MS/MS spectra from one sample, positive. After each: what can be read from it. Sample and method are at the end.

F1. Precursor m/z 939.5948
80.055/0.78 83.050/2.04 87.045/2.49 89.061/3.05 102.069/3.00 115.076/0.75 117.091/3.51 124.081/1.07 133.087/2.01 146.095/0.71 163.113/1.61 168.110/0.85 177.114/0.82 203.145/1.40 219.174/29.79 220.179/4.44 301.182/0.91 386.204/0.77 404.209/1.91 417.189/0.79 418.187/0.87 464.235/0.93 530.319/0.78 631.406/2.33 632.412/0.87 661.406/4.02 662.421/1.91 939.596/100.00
Likely formula C56H84O10 ([M+Na]+, ion C56H84NaO10+). Retention 362 s.
Structure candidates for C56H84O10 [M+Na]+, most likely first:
  CC(C)(C)c1cc(CCC(=O)OCC(CO)(COC(=O)CCc2cc(C(C)(C)C)c(O)c(C(C)(C)C)c2)COC(=O)CCc2cc(C(C)(C)C)c(O)c(C(C)(C)C)c2)cc(C(C)(C)C)c1O 0.50
  other 0.50
Annotated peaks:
  83.050 C5H7O+
  87.045 C4H7O2+
  117.091 C6H13O2+
  219.174 C15H23O+
  661.406 C39H58NaO7+
  939.596 C56H84NaO10+ precursor

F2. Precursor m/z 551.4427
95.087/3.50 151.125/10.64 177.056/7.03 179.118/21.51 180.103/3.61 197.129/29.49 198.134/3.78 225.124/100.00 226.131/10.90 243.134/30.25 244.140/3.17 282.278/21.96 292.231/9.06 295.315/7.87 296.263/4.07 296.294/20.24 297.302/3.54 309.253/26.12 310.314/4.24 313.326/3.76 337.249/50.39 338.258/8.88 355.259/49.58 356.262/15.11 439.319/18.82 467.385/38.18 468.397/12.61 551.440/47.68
Best ion formula, uncertain: C32H59N2O5+. Retention 363 s.
Annotated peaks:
  179.118 C10H15N2O+
  197.129 C10H17N2O2+
  225.124 C11H17N2O3+
  226.131 C11H18N2O3+•
  243.134 C11H19N2O4+
  282.278 C18H36NO+
  296.294 C19H38NO+
  309.253 C18H33N2O2+
  337.249 C19H33N2O3+
  355.259 C19H35N2O4+ loss of C13H24O
  439.319 C24H43N2O5+ loss of C8H16
  467.385 C27H51N2O4+ loss of C5H8O
  551.440 C32H59N2O5+ precursor

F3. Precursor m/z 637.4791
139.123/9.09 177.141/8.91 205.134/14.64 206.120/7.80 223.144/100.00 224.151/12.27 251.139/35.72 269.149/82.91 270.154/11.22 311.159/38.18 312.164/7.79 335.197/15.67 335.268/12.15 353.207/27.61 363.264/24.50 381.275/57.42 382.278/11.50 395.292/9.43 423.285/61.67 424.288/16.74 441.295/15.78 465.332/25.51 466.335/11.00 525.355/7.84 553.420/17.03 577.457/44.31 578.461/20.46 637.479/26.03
Neutral losses: C2H4O2 to 577.457. Ranked ion formulas (unconfirmed): C36H65N2O7+ 0.38. Retention 364 s.

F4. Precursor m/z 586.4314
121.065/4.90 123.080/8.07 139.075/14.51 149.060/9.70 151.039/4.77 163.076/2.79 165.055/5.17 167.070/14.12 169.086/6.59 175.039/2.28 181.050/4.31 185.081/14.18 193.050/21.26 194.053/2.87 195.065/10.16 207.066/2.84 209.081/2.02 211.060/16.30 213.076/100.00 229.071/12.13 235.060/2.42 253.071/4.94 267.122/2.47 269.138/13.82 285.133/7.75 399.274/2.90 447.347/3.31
Best ion formula, uncertain: C32H60NO8+. Retention 364 s.
Annotated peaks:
  121.065 C8H9O+
  123.080 C8H11O+
  139.075 C8H11O2+
  149.060 C9H9O2+
  151.039 C8H7O3+
  165.055 C9H9O3+
  167.070 C9H11O3+
  169.086 C9H13O3+
  181.050 C9H9O4+
  185.081 C9H13O4+
  193.050 C10H9O4+
  195.065 C10H11O4+
  211.060 C10H11O5+
  213.076 C10H13O5+
  229.071 C10H13O6+
  253.071 C12H13O6+
  269.138 C14H21O5+
  285.133 C14H21O6+

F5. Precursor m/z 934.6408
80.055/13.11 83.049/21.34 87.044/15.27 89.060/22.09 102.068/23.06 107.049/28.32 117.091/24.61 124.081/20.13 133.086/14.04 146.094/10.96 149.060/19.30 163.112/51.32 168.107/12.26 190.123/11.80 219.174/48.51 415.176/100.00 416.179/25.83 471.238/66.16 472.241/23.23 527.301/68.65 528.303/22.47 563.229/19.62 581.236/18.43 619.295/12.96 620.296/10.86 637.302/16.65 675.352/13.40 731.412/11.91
[M+NH4]+ of C56H84O10, probably CC(C)(C)c1cc(CCC(=O)OCC(CO)(COC(=O)CCc2cc(C(C)(C)C)c(O)c(C(C)(C)C)c2)COC(=O)CCc2cc(C(C)(C)C)c(O)c(C(C)(C)C)c2)cc(C(C)(C)C)c1O. Retention 366 s.
Structure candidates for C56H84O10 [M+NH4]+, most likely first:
  CC(C)(C)c1cc(CCC(=O)OCC(CO)(COC(=O)CCc2cc(C(C)(C)C)c(O)c(C(C)(C)C)c2)COC(=O)CCc2cc(C(C)(C)C)c(O)c(C(C)(C)C)c2)cc(C(C)(C)C)c1O 0.71
  other 0.29
Annotated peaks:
  83.049 C5H7O+
  87.044 C4H7O2+
  107.049 C7H7O+ hydroxybenzyl
  117.091 C6H13O2+
  149.060 C9H9O2+
  163.112 C11H15O+
  190.123 C12H16NO+
  219.174 C15H23O+ (piece *Cc1cc(C(C)(C)C)c(O)c(C(C)(C)C)c1)
  415.176 C23H27O7+
  471.238 C27H35O7+
  527.301 C31H43O7+
  581.236 C32H37O10+
  620.296 C36H44O9+•
  637.302 C36H45O10+

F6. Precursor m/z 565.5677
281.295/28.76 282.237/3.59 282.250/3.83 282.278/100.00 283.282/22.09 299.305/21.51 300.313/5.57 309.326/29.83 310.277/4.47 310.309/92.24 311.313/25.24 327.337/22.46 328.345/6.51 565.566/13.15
Likely N-[2-(hexadecanoylamino)ethyl]octadecanamide, CCCCCCCCCCCCCCCCCC(=O)NCCNC(=O)CCCCCCCCCCCCCCC or a close isomer (C36H72N2O2, [M+H]+). Retention 367 s.
Structure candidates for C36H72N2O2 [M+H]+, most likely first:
  N-[2-(hexadecanoylamino)ethyl]octadecanamide, CCCCCCCCCCCCCCCCCC(=O)NCCNC(=O)CCCCCCCCCCCCCCC 0.73
  other 0.27
Annotated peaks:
  281.295 C18H37N2+
  282.278 C18H36NO+
  299.305 C18H39N2O+
  309.326 C20H41N2+
  310.309 C20H40NO+
  327.337 C20H43N2O+
  565.566 C36H73N2O2+ precursor

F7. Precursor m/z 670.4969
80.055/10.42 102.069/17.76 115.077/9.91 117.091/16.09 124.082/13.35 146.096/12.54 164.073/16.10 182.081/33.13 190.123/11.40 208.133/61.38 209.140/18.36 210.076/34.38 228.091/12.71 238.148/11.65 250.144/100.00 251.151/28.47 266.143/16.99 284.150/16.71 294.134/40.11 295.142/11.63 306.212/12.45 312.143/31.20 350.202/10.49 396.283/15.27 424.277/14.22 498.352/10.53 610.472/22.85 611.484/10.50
Not annotated. Retention 367 s.

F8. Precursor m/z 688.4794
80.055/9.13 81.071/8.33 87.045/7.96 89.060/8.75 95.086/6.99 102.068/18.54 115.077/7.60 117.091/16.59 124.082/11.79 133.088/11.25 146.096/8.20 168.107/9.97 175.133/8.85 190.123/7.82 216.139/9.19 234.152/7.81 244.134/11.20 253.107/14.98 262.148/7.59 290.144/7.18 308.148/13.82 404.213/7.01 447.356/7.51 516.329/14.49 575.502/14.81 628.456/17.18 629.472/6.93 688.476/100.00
Best ion formula, uncertain: C38H67NNaO8+. This scan alone may not settle the call. Retention 368 s.
Annotated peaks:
  81.071 C6H9+
  87.045 C4H7O2+
  95.086 C7H11+
  117.091 C6H13O2+
  146.096 C10H12N+
  175.133 C9H19O3+
  190.123 C12H16NO+
  216.139 C14H18NO+
  244.134 C15H18NO2+
  253.107 C13H17O5+
  516.329 C28H47NNaO6+ loss of C10H20O2
  575.502 C37H67O4+ loss of CNNaO4
  628.456 C36H63NNaO6+ loss of C2H4O2
  629.472 C37H66NaO6+ loss of CHNO2
  688.476 C38H67NNaO8+ precursor

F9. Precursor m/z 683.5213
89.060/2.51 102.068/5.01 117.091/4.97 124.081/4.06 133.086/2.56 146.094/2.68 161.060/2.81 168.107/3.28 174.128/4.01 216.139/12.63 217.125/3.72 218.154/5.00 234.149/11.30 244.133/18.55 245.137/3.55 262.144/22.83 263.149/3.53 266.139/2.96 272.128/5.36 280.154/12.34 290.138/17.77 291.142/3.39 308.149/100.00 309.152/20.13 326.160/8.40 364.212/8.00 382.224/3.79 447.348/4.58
Best ion formula, uncertain: C38H71N2O8+. Retention 368 s.
Annotated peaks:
  117.091 C6H13O2+
  174.128 C12H16N+
  216.139 C14H18NO+
  218.154 C14H20NO+
  234.149 C14H20NO2+
  244.133 C15H18NO2+
  262.144 C15H20NO3+
  272.128 C16H18NO3+
  280.154 C15H22NO4+
  290.138 C16H20NO4+
  308.149 C16H22NO5+
  326.160 C16H24NO6+
  364.212 C20H30NO5+
  447.348 C28H47O4+

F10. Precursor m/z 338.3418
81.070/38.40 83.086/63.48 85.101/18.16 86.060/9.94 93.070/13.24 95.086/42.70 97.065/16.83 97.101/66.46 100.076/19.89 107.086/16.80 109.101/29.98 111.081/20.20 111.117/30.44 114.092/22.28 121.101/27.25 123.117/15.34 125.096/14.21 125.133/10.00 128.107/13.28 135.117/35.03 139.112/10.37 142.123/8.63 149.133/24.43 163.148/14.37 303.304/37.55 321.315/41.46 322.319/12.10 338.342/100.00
Likely formula C22H43NO ([M+H]+, ion C22H44NO+). Retention 371 s.
Annotated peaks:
  81.070 C6H9+
  83.086 C6H11+
  85.101 C6H13+
  86.060 C4H8NO+
  93.070 C7H9+
  95.086 C7H11+
  97.065 C6H9O+
  97.101 C7H13+
  100.076 C5H10NO+
  107.086 C8H11+
  109.101 C8H13+
  111.081 C7H11O+
  111.117 C8H15+
  114.092 C6H12NO+
  121.101 C9H13+
  123.117 C9H15+
  125.096 C8H13O+
  125.133 C9H17+
  128.107 C7H14NO+
  135.117 C10H15+
  139.112 C9H15O+ loss of C13H29N
  142.123 C8H16NO+ loss of C14H28
  149.133 C11H17+ loss of C11H27NO
  163.148 C12H19+ loss of C10H25NO
  303.304 C22H39+ loss of H2O + NH3
  321.315 C22H41O+ loss of NH3
  338.342 C22H44NO+ precursor

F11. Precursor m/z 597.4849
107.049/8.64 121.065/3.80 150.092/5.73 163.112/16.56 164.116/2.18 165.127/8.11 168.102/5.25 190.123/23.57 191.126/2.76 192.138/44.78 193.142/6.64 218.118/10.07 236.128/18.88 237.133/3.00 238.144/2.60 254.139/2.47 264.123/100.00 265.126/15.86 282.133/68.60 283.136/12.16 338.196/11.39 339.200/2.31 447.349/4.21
Best ion formula, uncertain: C39H65O4+. This scan alone may not settle the call. Some main peaks are unassigned, so the spectrum may be mixed. Retention 372 s.

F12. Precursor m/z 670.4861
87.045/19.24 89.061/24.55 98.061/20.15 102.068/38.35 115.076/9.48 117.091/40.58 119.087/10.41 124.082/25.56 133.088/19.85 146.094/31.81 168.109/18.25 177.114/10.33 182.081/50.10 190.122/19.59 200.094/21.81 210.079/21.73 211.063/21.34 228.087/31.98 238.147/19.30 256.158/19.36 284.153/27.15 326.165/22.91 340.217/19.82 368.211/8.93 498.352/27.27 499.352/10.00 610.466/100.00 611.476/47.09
Neutral losses: C2H4O2 to 610.466. Retention 373 s.

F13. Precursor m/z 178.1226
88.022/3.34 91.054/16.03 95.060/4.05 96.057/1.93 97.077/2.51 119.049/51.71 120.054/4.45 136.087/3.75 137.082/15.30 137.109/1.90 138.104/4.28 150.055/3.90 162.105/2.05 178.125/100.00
Neutral losses: C3H9N to 119.049. Ranked ion formulas (unconfirmed): C11H16NO+ 0.30. Retention 373 s.

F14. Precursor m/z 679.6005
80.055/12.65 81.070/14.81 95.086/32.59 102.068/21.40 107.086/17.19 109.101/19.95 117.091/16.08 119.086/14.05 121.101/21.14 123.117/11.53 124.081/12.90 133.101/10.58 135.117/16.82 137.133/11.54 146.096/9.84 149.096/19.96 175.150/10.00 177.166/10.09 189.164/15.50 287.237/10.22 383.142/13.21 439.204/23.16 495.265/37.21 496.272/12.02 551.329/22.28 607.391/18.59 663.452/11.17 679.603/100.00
Not annotated. Retention 376 s.

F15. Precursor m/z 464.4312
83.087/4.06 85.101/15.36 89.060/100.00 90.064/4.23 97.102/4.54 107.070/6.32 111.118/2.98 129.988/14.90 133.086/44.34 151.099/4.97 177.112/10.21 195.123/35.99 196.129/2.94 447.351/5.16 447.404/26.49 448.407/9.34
[M+NH4]+ of C26H54O5; a weak lead is 2-[2-[2-(2-octadecoxyethoxy)ethoxy]ethoxy]ethanol, CCCCCCCCCCCCCCCCCCOCCOCCOCCOCCO or something close to it. Class: Organooxygen compounds. Retention 376 s.
Structure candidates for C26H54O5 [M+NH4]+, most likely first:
  2-[2-[2-(2-octadecoxyethoxy)ethoxy]ethoxy]ethanol, CCCCCCCCCCCCCCCCCCOCCOCCOCCOCCO 0.69
  other 0.31
Annotated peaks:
  83.087 C6H11+
  85.101 C6H13+
  97.102 C7H13+
  107.070 C4H11O3+
  195.123 C8H19O5+
  447.404 C26H55O5+ loss of NH3

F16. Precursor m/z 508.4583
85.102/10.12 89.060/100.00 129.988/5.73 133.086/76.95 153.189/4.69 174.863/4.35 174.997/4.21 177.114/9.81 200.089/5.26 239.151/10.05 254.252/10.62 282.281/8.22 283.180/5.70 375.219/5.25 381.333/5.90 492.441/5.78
No confident match or formula. Retention 377 s.

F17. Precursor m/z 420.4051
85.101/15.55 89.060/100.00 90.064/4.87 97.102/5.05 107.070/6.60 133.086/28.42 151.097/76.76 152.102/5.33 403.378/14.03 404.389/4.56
[M+NH4]+ of C24H50O4; a weak lead is 2-[2-(2-octadecoxyethoxy)ethoxy]ethanol, CCCCCCCCCCCCCCCCCCOCCOCCOCCO or something close to it. Retention 377 s.
Structure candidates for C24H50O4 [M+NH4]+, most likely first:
  2-[2-(2-octadecoxyethoxy)ethoxy]ethanol, CCCCCCCCCCCCCCCCCCOCCOCCOCCO 0.66
  CC(C)CCCCCCCCCCCCCCCOCCOCCOCCO (in silico) 0.03
  other 0.31
Annotated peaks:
  85.101 C6H13+
  97.102 C7H13+
  107.070 C4H11O3+
  151.097 C6H15O4+
  403.378 C24H51O4+ loss of NH3

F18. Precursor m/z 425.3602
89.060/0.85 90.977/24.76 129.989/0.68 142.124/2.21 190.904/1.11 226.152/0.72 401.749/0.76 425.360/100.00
Composition C24H50NaO4+; not identified further. This ion alone may not settle the call. Retention 377 s.

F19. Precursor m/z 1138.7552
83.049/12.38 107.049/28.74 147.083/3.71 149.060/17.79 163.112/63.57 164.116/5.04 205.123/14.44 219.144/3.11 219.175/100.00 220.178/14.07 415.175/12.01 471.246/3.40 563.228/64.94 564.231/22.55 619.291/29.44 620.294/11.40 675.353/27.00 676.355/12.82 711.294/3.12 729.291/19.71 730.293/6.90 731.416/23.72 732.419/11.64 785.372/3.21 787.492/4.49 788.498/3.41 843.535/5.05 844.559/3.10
Best ion formula, uncertain: C69H104NO12+. Retention 378 s.
Structure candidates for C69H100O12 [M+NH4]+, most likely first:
  CC(C)(C)c1cc(CCC(=O)OC(OC(=O)CCc2cc(C(C)(C)C)c(O)c(C(C)(C)C)c2)(OC(=O)CCc2cc(C(C)(C)C)c(O)c(C(C)(C)C)c2)OC(=O)CCc2cc(C(C)(C)C)c(O)c(C(C)(C)C)c2)cc(C(C)(C)C)c1O 0.11
  CC(C)(C)c1cc(CCC(=O)OCC(COC(=O)CCc2cc(C(C)(C)C)c(O)c(C(C)(C)C)c2)(COC(=O)CCc2cc(C(C)(C)C)c(O)c(C(C)(C)C)c2)COC(=O)CCc2cc(C(C)(C)C)c(O)c(C(C)(C)C)c2)ccc1O 0.09
  other 0.80
Annotated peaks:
  83.049 C5H7O+
  107.049 C7H7O+
  149.060 C9H9O2+
  163.112 C11H15O+
  205.123 C13H17O2+
  219.175 C15H23O+
  415.175 C23H27O7+
  675.353 C40H51O9+
  729.291 C41H45O12+
  731.416 C44H59O9+
  787.492 C52H67O6+

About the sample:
Species: Zea mays with Bacillus subtilis
Mass spectrometer: Q-Exactive
Preparation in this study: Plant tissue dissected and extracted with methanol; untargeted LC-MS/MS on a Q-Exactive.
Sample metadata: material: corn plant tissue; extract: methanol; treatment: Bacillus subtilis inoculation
Project: Corn-Bacillus Interaction V
Accession: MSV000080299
